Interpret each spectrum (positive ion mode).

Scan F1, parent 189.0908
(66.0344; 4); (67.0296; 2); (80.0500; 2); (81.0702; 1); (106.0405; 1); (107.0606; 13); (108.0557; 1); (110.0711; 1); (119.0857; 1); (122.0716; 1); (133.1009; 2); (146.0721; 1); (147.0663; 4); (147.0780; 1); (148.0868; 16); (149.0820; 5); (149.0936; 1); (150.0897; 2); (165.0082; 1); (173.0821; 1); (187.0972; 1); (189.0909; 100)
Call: Low-mass fragments fit 148.0868 C8H10N3+, 133.1009 C10H13+, 80.0500 C5H6N+, 67.0296 C3H3N2+, 66.0344 C4H4N+. RT 648 s.

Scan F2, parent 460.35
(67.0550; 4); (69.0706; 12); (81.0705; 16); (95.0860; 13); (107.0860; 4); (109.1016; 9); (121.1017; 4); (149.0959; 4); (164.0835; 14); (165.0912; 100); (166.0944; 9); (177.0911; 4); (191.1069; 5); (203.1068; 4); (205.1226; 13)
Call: Tentative composition C29H47O4+. The selected precursor is its M+1 isotope peak. RT 476 s.

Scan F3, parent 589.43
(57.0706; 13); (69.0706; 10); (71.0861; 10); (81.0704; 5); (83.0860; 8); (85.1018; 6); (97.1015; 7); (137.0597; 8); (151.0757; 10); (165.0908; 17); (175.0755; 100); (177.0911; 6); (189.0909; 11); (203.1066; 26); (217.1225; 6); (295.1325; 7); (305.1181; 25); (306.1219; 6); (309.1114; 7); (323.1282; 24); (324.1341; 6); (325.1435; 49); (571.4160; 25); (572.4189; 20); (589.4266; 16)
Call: Low-mass fragments fit 151.0757 C9H11O2+, 97.1015 C7H13+, 85.1018 C6H13+, 83.0860 C6H11+, 81.0704 C6H9+, 71.0861 C5H11+. RT 593 s.

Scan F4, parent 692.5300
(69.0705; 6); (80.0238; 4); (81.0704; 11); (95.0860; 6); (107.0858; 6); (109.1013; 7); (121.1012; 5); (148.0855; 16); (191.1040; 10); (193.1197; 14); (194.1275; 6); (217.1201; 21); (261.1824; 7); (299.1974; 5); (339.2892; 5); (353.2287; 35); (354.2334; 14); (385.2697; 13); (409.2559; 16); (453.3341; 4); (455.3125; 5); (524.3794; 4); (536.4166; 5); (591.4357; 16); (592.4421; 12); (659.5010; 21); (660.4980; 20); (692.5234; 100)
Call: Low-mass fragments fit 109.1013 C8H13+, 107.0858 C8H11+, 95.0860 C7H11+, 81.0704 C6H9+. RT 505 s.

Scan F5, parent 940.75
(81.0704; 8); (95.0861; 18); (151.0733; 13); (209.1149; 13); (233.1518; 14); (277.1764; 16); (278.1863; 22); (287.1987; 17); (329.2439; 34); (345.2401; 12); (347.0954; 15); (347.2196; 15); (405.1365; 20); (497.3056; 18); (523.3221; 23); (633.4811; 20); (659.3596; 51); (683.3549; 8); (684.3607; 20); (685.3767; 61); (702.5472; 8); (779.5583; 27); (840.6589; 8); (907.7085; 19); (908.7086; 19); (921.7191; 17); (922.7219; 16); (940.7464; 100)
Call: Low-mass fragments fit 95.0861 C7H11+, 81.0704 C6H9+. RT 616 s.

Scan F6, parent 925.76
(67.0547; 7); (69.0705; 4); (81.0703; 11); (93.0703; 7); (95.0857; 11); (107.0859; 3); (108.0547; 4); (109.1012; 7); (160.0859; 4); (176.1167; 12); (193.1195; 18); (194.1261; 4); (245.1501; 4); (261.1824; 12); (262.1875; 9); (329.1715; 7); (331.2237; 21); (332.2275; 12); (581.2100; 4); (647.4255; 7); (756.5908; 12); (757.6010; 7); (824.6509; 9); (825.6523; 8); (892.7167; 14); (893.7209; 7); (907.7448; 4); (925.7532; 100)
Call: Low-mass fragments fit 109.1012 C8H13+, 107.0859 C8H11+, 95.0857 C7H11+, 93.0703 C7H9+, 81.0703 C6H9+, 69.0705 C5H9+, 67.0547 C5H7+. RT 618 s.

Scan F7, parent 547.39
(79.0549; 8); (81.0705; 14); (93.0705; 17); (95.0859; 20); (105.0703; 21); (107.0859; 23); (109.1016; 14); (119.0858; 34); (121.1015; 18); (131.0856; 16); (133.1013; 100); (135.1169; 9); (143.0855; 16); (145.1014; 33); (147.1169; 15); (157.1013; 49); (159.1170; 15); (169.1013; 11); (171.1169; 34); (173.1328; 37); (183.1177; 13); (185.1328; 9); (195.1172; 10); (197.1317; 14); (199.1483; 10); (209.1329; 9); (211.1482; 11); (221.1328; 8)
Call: Low-mass fragments fit 173.1328 C13H17+, 171.1169 C13H15+, 169.1013 C13H13+, 159.1170 C12H15+, 157.1013 C12H13+, 147.1169 C11H15+, 145.1014 C11H13+, 143.0855 C11H11+, 135.1169 C10H15+, 133.1013 C10H13+, 131.0856 C10H11+, 119.0858 C9H11+, 109.1016 C8H13+, 107.0859 C8H11+, 105.0703 C8H9+, 95.0859 C7H11+, 93.0705 C7H9+, 81.0705 C6H9+. RT 535 s.

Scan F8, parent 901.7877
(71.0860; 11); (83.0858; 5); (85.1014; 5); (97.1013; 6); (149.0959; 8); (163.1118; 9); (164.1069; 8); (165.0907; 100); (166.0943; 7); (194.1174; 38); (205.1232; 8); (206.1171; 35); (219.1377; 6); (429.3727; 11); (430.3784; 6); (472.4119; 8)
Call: Low-mass fragments fit 164.1069 C10H14NO+, 163.1118 C11H15O+, 149.0959 C10H13O+, 97.1013 C7H13+, 83.0858 C6H11+, 71.0860 C5H11+. RT 575 s.

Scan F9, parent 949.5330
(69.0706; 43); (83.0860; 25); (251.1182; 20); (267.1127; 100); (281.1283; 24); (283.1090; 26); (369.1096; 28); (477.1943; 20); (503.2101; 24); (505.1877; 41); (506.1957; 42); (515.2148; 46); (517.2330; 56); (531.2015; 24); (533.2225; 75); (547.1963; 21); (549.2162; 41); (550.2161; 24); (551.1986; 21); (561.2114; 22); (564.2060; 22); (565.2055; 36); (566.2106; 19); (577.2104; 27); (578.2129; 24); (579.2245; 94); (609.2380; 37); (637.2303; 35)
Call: Low-mass fragments fit 83.0860 C6H11+. RT 660 s.

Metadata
Source: Euphorbiaceae
Acquired on: Q-Exactive Plus
Preparation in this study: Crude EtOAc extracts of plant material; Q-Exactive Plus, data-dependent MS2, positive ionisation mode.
Extract: ethyl acetate
Setting: New Caledonia
Method: Q-Exactive Plus, ddMS2, positive mode
Material: plant crude extract
Dataset: New Caledonian Euphorbiaceae part1
